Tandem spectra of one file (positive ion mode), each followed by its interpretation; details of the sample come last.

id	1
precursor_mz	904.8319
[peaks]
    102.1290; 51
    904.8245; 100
Best ion formula, uncertain: C57H110NO6+. Retention 607 s.

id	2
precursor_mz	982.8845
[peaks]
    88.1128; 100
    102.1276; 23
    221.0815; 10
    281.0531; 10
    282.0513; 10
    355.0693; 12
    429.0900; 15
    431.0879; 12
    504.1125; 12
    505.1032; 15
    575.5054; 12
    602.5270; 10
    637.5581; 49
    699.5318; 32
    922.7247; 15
Small ions: 102.1276 C6H16N+, 88.1128 C5H14N+. No confident formula. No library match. Retention 625 s.

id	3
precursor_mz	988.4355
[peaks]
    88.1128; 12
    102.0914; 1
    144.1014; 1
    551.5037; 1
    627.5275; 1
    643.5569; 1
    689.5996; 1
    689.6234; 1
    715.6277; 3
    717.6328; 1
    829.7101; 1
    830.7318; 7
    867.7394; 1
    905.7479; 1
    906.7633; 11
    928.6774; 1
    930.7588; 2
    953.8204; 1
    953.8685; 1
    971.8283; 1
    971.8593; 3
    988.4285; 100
Small ions: 102.0914 C5H12NO+, 88.1128 C5H14N+. No confident formula. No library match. Retention 628 s.

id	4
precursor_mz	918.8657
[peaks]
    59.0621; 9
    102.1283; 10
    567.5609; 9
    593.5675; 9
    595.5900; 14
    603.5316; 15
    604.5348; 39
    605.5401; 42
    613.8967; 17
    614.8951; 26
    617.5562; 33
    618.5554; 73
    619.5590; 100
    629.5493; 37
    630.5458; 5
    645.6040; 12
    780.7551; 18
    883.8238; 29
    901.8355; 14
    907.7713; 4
Neutral losses: NH3 to 901.8355. Small ions: 102.1283 C6H16N+. No confident formula. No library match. Retention 639 s.

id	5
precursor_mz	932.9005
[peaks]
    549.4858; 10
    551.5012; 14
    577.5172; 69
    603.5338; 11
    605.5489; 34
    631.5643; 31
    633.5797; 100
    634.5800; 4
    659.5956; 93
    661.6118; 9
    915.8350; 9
Best ion formula, uncertain: C60H118NO5+. Another ion of the same compound would help confirm this. Confidence 0.53. Retention 657 s.
Peak assignments: 661.6118 C43H81O4+; 633.5797 C41H77O4+; 605.5489 C39H73O4+; 577.5172 C37H69O4+; 551.5012 C35H67O4+; 549.4858 C35H65O4+

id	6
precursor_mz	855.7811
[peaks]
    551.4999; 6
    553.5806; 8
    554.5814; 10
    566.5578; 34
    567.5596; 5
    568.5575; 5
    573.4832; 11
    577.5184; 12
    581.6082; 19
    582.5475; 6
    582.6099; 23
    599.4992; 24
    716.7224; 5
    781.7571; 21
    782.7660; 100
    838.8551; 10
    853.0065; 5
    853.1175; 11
Best ion formula, uncertain: C54H104NaO5+. Another ion of the same compound would help confirm this. Retention 664 s.

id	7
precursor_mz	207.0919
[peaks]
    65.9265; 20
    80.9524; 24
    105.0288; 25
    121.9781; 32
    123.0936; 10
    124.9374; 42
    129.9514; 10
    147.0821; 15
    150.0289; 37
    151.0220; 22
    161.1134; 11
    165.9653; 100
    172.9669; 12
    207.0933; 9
Probably not a sample metabolite as such: calcium adduct ion, CaC8H18NONa+. Confidence 0.67. Retention 671 s.

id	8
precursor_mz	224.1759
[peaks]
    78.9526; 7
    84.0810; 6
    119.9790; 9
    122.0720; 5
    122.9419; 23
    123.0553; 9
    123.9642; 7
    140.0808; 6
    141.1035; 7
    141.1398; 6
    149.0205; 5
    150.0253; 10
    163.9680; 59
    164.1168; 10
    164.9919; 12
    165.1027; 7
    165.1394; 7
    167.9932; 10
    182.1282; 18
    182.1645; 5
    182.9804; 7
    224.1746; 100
Neutral losses: C3H6 to 182.1282, C3H9N to 165.1027. Small ions: 165.1394 C10H17N2+, 84.0810 C5H10N+. No confident formula. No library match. Retention 725 s.

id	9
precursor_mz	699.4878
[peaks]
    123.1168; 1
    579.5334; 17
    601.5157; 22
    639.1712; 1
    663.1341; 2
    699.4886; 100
Likely formula C37H73O8P ([M+Na]+, ion C37H73NaO8P+). Likely class: Glycerophospholipids. Confidence 0.79. Retention 741 s.
Peak assignments: 699.4886 C37H73NaO8P+ (precursor); 601.5157 C37H70NaO4+ (H3PO4 lost); 579.5334 C35H72NaO4+; 123.1168 C9H15+

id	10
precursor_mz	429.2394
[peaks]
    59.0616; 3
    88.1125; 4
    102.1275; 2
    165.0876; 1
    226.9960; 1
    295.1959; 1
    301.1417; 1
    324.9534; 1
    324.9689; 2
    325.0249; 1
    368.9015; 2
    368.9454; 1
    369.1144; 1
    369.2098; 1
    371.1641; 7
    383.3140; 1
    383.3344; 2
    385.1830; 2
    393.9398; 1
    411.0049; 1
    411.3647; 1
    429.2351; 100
Small ions: 102.1275 C6H16N+, 88.1125 C5H14N+. No confident formula. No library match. Retention 743 s.

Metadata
Species: Mus musculus
Study design: Macrophages from wild type and RAGE knockout mice were left untreated or exposed to BSA control, palmitate plus oleate, or conditioned media from adipocytes treated with BSA or palmitate plus oleate. The study examines how fatty acids and genotype affect macrophage lipid levels, with 4 replicates per group.
Material: macrophages
Method: QTOF positive mode
Treatment: adipocyte conditioned medium, palmitate + oleate
Genotype: wild type
Dataset: Metabolomics Workbench ST000684 - GNPS - Effect of fatty acids on macrophage (wild type versus knockout) lipid levels
Tags: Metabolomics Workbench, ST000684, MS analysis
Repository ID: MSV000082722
